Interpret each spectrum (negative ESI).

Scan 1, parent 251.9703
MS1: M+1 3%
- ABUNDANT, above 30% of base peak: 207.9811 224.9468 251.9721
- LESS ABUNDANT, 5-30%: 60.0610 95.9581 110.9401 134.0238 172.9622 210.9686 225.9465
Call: Reads as inorganic or metal-containing ion. Estimated probability 0.80. RT 2.2 min. CE 40.

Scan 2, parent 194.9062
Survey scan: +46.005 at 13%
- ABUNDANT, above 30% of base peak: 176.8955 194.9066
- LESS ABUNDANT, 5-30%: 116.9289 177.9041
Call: Reads as inorganic or metal-containing ion. Estimated probability 0.80. RT 2.2 min. CE 40.

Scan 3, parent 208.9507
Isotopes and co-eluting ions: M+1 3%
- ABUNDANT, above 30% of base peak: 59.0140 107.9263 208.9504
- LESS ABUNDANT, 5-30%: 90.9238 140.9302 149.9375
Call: Reads as inorganic or metal-containing ion. Estimated probability 0.80. RT 2.2 min. CE 40.

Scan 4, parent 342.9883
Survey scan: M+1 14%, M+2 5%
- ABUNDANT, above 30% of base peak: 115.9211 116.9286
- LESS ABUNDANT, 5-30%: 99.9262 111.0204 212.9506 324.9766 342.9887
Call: Reads as inorganic or metal-containing ion. Estimated probability 0.80. RT 2.2 min. CE 40.

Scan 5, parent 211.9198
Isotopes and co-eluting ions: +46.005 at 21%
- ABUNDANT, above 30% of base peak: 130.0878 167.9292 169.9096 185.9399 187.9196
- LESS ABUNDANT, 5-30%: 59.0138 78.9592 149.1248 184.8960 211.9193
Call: Reads as inorganic or metal-containing ion. Estimated probability 0.80. RT 2.2 min. CE 40.

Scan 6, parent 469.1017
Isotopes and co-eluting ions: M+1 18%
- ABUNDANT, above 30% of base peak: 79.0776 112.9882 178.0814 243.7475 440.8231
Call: Reads as inorganic or metal-containing ion. Estimated probability 0.65. RT 2.2 min. CE 40.

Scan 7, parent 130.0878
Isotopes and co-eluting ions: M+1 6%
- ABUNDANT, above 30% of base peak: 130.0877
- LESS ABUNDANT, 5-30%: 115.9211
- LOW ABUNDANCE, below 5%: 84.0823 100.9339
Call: Ion formula C6H12NO2-; adduct and structure open. RT 2.2 min. CE 40.

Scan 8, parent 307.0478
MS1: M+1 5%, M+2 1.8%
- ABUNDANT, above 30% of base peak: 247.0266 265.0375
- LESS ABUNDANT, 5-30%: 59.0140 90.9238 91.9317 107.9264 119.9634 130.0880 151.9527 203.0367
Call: Best ion formula, uncertain: C14H11O8-. RT 2.2 min. CE 40.

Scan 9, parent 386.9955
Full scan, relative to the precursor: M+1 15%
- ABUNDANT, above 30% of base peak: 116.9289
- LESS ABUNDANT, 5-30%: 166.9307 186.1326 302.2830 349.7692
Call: Reads as inorganic or metal-containing ion. Estimated probability 0.65. RT 2.3 min. CE 40.

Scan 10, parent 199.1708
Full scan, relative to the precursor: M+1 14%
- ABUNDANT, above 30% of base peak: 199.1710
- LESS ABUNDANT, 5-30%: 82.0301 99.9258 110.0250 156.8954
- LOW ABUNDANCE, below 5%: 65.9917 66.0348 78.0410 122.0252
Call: Ion formula C12H23O2-; adduct and structure open. RT 2.3 min. CE 40.

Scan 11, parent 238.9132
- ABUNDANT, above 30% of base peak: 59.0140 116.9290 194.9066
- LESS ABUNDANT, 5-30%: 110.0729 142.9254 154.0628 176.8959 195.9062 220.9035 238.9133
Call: Reads as inorganic or metal-containing ion. Estimated probability 0.80. The spectrum may be mixed. RT 2.3 min. CE 40.

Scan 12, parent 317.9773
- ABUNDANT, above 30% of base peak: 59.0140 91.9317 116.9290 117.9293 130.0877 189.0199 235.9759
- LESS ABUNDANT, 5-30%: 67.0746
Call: Reads as inorganic or metal-containing ion. Estimated probability 0.80. RT 2.3 min. CE 40.

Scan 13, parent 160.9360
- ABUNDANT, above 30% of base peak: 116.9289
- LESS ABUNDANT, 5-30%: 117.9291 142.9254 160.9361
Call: Reads as inorganic or metal-containing ion. Estimated probability 0.80. RT 2.3 min. CE 40.

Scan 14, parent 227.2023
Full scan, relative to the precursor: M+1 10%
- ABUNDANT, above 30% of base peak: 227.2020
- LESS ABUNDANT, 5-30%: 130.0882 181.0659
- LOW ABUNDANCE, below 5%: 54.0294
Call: Best ion formula, uncertain: C14H27O2-. RT 2.3 min. CE 40.

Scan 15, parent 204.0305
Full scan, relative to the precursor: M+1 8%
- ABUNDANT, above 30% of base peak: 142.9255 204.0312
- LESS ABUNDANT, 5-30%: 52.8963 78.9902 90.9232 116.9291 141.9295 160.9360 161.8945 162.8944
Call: Reads as inorganic or metal-containing ion. Estimated probability 0.80. RT 2.3 min. CE 40.

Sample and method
Organism: Mus musculus
Acquired on: Thermo Q Exactive HF hybrid Orbitrap
This injection: material: anterior cingulate cortex; genotype: FMR1 knockout; chromatography: Reversed phase; Thermo Hypersil GOLD aQ (100 x 2.1mm,1.9um); treatment: KO; sample source: Anterior Cingulate Cortex
Dataset: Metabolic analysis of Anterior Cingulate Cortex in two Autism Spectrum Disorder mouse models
